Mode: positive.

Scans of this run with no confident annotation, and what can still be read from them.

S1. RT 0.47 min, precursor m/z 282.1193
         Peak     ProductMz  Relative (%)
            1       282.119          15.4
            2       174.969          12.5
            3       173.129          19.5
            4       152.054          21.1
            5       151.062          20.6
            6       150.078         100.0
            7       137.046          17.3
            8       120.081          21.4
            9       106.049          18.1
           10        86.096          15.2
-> Best ion formula, uncertain: C11H16N5O4+.
Fragment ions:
- 86.096: C5H12N+
- 120.081: C8H10N+
- 137.046: C5H5N4O+
- 150.078: C6H8N5+
- 151.062: C6H7N4O+
- 282.119: C11H16N5O4+ precursor

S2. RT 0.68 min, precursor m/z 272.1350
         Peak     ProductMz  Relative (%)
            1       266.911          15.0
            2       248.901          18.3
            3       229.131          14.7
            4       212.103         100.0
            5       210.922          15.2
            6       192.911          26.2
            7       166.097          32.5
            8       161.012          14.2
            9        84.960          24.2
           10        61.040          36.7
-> Best ion formula, uncertain: C10H18N5O4+.
Fragment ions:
- 166.097: C8H12N3O+
- 212.103: C9H14N3O3+

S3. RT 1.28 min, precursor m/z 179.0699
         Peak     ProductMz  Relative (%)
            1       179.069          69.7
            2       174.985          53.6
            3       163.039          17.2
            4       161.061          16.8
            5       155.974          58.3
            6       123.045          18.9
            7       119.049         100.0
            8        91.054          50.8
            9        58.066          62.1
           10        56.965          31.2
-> Composition C10H11O3+; not identified further.

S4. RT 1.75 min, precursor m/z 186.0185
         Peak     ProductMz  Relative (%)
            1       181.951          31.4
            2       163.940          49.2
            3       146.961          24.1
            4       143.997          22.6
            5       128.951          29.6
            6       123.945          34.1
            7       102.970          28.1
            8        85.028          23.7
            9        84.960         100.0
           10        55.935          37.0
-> Reads as calcium adduct ion (CaC4H8N3O3+).

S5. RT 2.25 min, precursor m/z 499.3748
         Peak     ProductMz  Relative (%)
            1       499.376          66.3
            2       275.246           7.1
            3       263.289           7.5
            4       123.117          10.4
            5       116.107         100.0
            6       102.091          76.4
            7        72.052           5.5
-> Best ion formula, uncertain: C27H51N2O6+.
Fragment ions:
- 102.091: C5H12NO+
- 116.107: C6H14NO+
- 123.117: C9H15+
- 499.376: C27H51N2O6+ precursor

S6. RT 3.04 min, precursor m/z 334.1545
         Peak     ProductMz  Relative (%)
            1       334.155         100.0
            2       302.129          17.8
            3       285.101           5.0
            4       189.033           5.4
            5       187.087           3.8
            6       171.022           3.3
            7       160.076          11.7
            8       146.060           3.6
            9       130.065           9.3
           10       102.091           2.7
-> Best ion formula, uncertain: C20H20N3O2+. Another ion of the same compound would help confirm this.
Fragment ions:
- 102.091: C5H12NO+
- 130.065: C9H8N+
- 146.060: C9H8NO+
- 160.076: C10H10NO+
- 187.087: C11H11N2O+
- 285.101: C19H13N2O+
- 302.129: C19H16N3O+
- 334.155: C20H20N3O2+ precursor

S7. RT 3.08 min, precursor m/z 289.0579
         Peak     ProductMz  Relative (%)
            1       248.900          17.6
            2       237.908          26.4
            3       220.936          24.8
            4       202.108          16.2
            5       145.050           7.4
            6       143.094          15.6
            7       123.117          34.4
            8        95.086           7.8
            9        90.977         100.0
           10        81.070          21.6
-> Best ion formula, uncertain: C12H14KN2O4+. Another ion of the same compound would help confirm this. Much of the strong signal is not assigned to this ion.

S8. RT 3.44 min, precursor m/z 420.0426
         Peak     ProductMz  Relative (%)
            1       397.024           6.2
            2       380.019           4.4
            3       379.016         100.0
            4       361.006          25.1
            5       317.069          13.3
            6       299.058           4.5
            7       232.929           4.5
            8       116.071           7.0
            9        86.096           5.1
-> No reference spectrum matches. Candidate ion formulas, none certain: C15H18NO9S2+ (score 0.10, explains 66%). By mass alone: 116.071 C5H10NO2+, 86.096 C5H12N+.

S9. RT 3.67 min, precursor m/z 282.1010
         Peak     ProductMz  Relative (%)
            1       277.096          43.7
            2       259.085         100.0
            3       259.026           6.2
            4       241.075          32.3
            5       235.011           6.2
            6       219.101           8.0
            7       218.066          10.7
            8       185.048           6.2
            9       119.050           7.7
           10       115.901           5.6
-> Likely metal adduct ion.

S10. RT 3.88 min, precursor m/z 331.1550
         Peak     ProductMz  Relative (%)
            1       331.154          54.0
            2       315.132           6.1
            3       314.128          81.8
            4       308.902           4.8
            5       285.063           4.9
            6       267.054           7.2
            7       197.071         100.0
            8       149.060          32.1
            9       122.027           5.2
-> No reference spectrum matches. No confident formula. Losses from the precursor: NH3 to 314.128.

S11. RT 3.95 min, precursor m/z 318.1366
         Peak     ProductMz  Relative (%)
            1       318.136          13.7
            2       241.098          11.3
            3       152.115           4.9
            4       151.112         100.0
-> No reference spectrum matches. Candidate ion formulas, none certain: C14H24NO5S+ (score 0.76, explains 81%). If right, neutral C14H23NO5S, [M+H]+. By mass alone: 151.112 C10H15O+.

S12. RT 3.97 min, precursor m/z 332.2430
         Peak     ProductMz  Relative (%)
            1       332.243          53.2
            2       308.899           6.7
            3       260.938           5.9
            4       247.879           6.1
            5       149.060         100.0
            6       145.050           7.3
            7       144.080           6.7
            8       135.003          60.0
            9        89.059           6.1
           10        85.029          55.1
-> Best ion formula, uncertain: C17H34NO5+.
Fragment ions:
- 85.029: C4H5O2+
- 144.080: C10H10N+
- 145.050: C6H9O4+
- 149.060: C9H9O2+
- 332.243: C17H34NO5+ precursor

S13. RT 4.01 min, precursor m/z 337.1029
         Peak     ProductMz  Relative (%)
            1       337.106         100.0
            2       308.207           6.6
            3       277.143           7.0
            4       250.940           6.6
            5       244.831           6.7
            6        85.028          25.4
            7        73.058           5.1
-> Best ion formula, uncertain: C18H18NaO5+. This scan alone may not settle the call.

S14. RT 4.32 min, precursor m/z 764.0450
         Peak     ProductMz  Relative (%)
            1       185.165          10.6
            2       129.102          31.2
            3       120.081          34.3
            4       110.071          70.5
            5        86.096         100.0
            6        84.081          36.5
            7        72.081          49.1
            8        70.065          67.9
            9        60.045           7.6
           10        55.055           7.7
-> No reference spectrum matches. No confident formula. By mass alone: 129.102 C6H13N2O+, 120.081 C8H10N+, 110.071 C5H8N3+, 86.096 C5H12N+, 84.081 C5H10N+, 72.081 C4H10N+, 70.065 C4H8N+, 60.045 C2H6NO+, 55.055 C4H7+. Possible markers: 120.081 (phenylalanine immonium), 110.071 (histidine immonium), 86.096 (leucine or isoleucine immonium).

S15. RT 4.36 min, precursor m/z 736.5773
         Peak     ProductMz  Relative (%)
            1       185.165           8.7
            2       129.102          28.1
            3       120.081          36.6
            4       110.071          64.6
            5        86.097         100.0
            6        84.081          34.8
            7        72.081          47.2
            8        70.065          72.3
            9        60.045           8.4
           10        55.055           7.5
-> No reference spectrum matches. No confident formula. By mass alone: 129.102 C6H13N2O+, 120.081 C8H10N+, 110.071 C5H8N3+, 86.097 C5H12N+, 84.081 C5H10N+, 72.081 C4H10N+, 70.065 C4H8N+, 60.045 C2H6NO+, 55.055 C4H7+. Possible markers: 120.081 (phenylalanine immonium), 110.071 (histidine immonium), 86.097 (leucine or isoleucine immonium).

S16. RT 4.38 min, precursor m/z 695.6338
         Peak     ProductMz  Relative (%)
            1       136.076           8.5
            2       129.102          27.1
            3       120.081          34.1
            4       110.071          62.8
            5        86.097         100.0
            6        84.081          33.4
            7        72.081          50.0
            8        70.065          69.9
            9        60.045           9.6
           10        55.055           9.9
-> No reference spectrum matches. No confident formula. By mass alone: 136.076 C8H10NO+, 129.102 C6H13N2O+, 120.081 C8H10N+, 110.071 C5H8N3+, 86.097 C5H12N+, 84.081 C5H10N+, 72.081 C4H10N+, 70.065 C4H8N+, 60.045 C2H6NO+, 55.055 C4H7+. Possible markers: 120.081 (phenylalanine immonium), 110.071 (histidine immonium), 86.097 (leucine or isoleucine immonium).

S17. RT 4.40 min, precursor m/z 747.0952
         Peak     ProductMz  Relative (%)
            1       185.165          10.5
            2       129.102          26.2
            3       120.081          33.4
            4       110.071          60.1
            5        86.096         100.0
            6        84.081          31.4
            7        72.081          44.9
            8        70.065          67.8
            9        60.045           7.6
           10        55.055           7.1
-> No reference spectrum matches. No confident formula. By mass alone: 129.102 C6H13N2O+, 120.081 C8H10N+, 110.071 C5H8N3+, 86.096 C5H12N+, 84.081 C5H10N+, 72.081 C4H10N+, 70.065 C4H8N+, 60.045 C2H6NO+, 55.055 C4H7+. Possible markers: 120.081 (phenylalanine immonium), 110.071 (histidine immonium), 86.096 (leucine or isoleucine immonium).

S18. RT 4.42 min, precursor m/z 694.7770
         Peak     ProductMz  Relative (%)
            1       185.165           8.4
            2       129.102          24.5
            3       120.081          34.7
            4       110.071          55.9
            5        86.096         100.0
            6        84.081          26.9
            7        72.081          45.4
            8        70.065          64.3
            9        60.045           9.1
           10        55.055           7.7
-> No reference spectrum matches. No confident formula. By mass alone: 129.102 C6H13N2O+, 120.081 C8H10N+, 110.071 C5H8N3+, 86.096 C5H12N+, 84.081 C5H10N+, 72.081 C4H10N+, 70.065 C4H8N+, 60.045 C2H6NO+, 55.055 C4H7+. Possible markers: 120.081 (phenylalanine immonium), 110.071 (histidine immonium), 86.096 (leucine or isoleucine immonium).

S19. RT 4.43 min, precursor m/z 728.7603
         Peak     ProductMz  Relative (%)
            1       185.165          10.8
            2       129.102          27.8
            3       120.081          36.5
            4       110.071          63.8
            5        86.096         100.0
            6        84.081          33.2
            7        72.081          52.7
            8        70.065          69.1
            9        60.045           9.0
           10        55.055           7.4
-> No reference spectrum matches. No confident formula. By mass alone: 129.102 C6H13N2O+, 120.081 C8H10N+, 110.071 C5H8N3+, 86.096 C5H12N+, 84.081 C5H10N+, 72.081 C4H10N+, 70.065 C4H8N+, 60.045 C2H6NO+, 55.055 C4H7+. Possible markers: 120.081 (phenylalanine immonium), 110.071 (histidine immonium), 86.096 (leucine or isoleucine immonium).

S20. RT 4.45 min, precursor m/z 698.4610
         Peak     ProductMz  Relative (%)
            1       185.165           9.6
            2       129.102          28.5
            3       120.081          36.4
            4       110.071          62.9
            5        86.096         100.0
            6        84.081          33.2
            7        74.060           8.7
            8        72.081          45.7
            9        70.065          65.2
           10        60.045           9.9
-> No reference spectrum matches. No confident formula. By mass alone: 129.102 C6H13N2O+, 120.081 C8H10N+, 110.071 C5H8N3+, 86.096 C5H12N+, 84.081 C5H10N+, 74.060 C3H8NO+, 72.081 C4H10N+, 70.065 C4H8N+, 60.045 C2H6NO+. Possible markers: 120.081 (phenylalanine immonium), 110.071 (histidine immonium), 86.096 (leucine or isoleucine immonium).

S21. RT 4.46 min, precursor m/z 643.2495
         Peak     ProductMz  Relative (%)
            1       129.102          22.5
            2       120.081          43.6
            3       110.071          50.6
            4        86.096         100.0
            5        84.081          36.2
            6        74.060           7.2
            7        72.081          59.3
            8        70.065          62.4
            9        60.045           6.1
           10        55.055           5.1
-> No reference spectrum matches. No confident formula. By mass alone: 129.102 C6H13N2O+, 120.081 C8H10N+, 110.071 C5H8N3+, 86.096 C5H12N+, 84.081 C5H10N+, 74.060 C3H8NO+, 72.081 C4H10N+, 70.065 C4H8N+, 60.045 C2H6NO+, 55.055 C4H7+. Possible markers: 120.081 (phenylalanine immonium), 110.071 (histidine immonium), 86.096 (leucine or isoleucine immonium).

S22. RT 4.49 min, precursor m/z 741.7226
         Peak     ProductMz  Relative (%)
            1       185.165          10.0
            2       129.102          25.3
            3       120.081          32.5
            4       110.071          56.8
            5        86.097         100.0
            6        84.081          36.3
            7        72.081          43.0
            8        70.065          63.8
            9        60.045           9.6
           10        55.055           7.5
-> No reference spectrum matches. No confident formula. By mass alone: 129.102 C6H13N2O+, 120.081 C8H10N+, 110.071 C5H8N3+, 86.097 C5H12N+, 84.081 C5H10N+, 72.081 C4H10N+, 70.065 C4H8N+, 60.045 C2H6NO+, 55.055 C4H7+. Possible markers: 120.081 (phenylalanine immonium), 110.071 (histidine immonium), 86.097 (leucine or isoleucine immonium).

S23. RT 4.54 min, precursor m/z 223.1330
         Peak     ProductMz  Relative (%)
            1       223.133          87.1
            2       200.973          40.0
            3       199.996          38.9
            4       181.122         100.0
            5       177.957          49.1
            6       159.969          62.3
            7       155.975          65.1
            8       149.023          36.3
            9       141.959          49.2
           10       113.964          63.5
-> Best ion formula, uncertain: C13H19O3+. Another ion of the same compound would help confirm this. Much of the strong signal is not assigned to this ion.

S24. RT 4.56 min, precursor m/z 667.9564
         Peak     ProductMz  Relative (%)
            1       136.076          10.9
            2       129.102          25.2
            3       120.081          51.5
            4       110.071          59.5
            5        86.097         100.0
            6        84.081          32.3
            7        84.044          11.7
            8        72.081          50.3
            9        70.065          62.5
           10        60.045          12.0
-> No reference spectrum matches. No confident formula. By mass alone: 136.076 C8H10NO+, 129.102 C6H13N2O+, 120.081 C8H10N+, 110.071 C5H8N3+, 86.097 C5H12N+, 84.081 C5H10N+, 84.044 C4H6NO+, 72.081 C4H10N+, 70.065 C4H8N+, 60.045 C2H6NO+. Possible markers: 120.081 (phenylalanine immonium), 110.071 (histidine immonium), 86.097 (leucine or isoleucine immonium).

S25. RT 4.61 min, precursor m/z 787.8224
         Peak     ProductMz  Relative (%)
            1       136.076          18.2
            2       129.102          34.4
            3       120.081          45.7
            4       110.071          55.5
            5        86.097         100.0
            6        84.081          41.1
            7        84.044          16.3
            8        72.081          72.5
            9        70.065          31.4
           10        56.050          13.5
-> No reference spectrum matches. No confident formula. By mass alone: 136.076 C8H10NO+, 129.102 C6H13N2O+, 120.081 C8H10N+, 110.071 C5H8N3+, 86.097 C5H12N+, 84.081 C5H10N+, 84.044 C4H6NO+, 72.081 C4H10N+, 70.065 C4H8N+, 56.050 C3H6N+. Possible markers: 136.076 (tyrosine immonium), 120.081 (phenylalanine immonium), 110.071 (histidine immonium).

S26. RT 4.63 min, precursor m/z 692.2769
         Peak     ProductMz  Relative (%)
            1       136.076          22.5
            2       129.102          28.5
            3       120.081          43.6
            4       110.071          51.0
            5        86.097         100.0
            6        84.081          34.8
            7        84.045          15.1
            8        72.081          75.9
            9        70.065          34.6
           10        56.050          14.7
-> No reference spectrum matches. No confident formula. By mass alone: 136.076 C8H10NO+, 129.102 C6H13N2O+, 120.081 C8H10N+, 110.071 C5H8N3+, 86.097 C5H12N+, 84.081 C5H10N+, 84.045 C4H6NO+, 72.081 C4H10N+, 70.065 C4H8N+, 56.050 C3H6N+. Possible markers: 136.076 (tyrosine immonium), 120.081 (phenylalanine immonium), 110.071 (histidine immonium).

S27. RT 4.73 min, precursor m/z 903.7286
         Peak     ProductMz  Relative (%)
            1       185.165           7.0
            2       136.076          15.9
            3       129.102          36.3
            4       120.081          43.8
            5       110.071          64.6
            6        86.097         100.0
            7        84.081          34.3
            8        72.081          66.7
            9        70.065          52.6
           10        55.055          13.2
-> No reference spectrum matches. No confident formula. By mass alone: 136.076 C8H10NO+, 129.102 C6H13N2O+, 120.081 C8H10N+, 110.071 C5H8N3+, 86.097 C5H12N+, 84.081 C5H10N+, 72.081 C4H10N+, 70.065 C4H8N+, 55.055 C4H7+. Possible markers: 136.076 (tyrosine immonium), 120.081 (phenylalanine immonium), 110.071 (histidine immonium).

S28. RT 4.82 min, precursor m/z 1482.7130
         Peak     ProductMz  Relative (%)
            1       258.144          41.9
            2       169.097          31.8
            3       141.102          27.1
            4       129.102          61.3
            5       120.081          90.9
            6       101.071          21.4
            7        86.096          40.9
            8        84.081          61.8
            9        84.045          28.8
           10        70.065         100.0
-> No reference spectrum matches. No confident formula. By mass alone: 141.102 C7H13N2O+, 129.102 C6H13N2O+, 120.081 C8H10N+, 101.071 C4H9N2O+, 86.096 C5H12N+, 84.081 C5H10N+, 84.045 C4H6NO+, 70.065 C4H8N+. Possible markers: 120.081 (phenylalanine immonium), 86.096 (leucine or isoleucine immonium), 84.081 (lysine or pipecolate immonium).

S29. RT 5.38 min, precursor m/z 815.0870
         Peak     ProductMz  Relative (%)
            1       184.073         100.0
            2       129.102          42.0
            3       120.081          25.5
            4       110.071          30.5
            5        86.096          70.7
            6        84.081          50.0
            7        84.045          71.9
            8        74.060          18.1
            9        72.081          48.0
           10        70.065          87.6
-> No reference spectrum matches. No confident formula. By mass alone: 129.102 C6H13N2O+, 120.081 C8H10N+, 110.071 C5H8N3+, 86.096 C5H12N+, 84.081 C5H10N+, 84.045 C4H6NO+, 74.060 C3H8NO+, 72.081 C4H10N+, 70.065 C4H8N+. Possible markers: 120.081 (phenylalanine immonium), 110.071 (histidine immonium), 84.081 (lysine or pipecolate immonium).

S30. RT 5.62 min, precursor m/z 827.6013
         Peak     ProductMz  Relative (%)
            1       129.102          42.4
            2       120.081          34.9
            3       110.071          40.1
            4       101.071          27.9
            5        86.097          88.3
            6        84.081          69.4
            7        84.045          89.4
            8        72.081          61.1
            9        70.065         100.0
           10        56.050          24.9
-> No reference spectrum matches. No confident formula. By mass alone: 129.102 C6H13N2O+, 120.081 C8H10N+, 110.071 C5H8N3+, 101.071 C4H9N2O+, 86.097 C5H12N+, 84.081 C5H10N+, 84.045 C4H6NO+, 72.081 C4H10N+, 70.065 C4H8N+, 56.050 C3H6N+. Possible markers: 120.081 (phenylalanine immonium), 110.071 (histidine immonium), 86.097 (leucine or isoleucine immonium).

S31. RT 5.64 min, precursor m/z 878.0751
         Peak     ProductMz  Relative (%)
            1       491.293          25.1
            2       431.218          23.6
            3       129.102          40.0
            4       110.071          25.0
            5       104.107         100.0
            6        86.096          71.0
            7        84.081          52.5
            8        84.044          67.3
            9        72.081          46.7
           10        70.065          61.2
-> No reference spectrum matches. No confident formula. By mass alone: 110.071 C5H8N3+, 104.107 C5H14NO+, 86.096 C5H12N+, 84.081 C5H10N+, 84.044 C4H6NO+, 72.081 C4H10N+, 70.065 C4H8N+. Possible markers: 110.071 (histidine immonium), 104.107 (choline), 84.081 (lysine or pipecolate immonium).

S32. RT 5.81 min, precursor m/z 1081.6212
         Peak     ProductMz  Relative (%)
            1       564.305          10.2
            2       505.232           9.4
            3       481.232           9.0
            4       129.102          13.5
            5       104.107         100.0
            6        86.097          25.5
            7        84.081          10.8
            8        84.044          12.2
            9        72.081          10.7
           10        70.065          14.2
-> Tentatively the lipid LPC 19:4 (C27H48NO7P, [2M+Na]+). Another ion of the same compound would help confirm this.
Fragment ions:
- 70.065: C4H8N+
- 72.081: C4H10N+
- 84.044: C4H6NO+
- 84.081: C5H10N+
- 86.097: C5H12N+
- 104.107: C5H14NO+
- 129.102: C6H13N2O+

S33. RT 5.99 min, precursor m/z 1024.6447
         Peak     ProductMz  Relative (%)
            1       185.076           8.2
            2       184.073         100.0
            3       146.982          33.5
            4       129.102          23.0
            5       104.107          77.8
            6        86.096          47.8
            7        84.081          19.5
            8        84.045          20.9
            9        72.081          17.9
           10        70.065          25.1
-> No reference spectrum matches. No confident formula. By mass alone: 104.107 C5H14NO+, 86.096 C5H12N+, 84.081 C5H10N+, 84.045 C4H6NO+, 72.081 C4H10N+, 70.065 C4H8N+. Possible markers: 104.107 (choline), 84.081 (lysine or pipecolate immonium), 84.045 (glutamate or glutamine fragment).

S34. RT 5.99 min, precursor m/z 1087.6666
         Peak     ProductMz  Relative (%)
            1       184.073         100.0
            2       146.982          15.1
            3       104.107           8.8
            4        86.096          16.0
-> Tentatively the lipid LPC 20:4 (C28H50NO7P, [2M+H]+). Another ion of the same compound would help confirm this.
Fragment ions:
- 86.096: C5H12N+
- 104.107: C5H14NO+
- 184.073: C5H15NO4P+
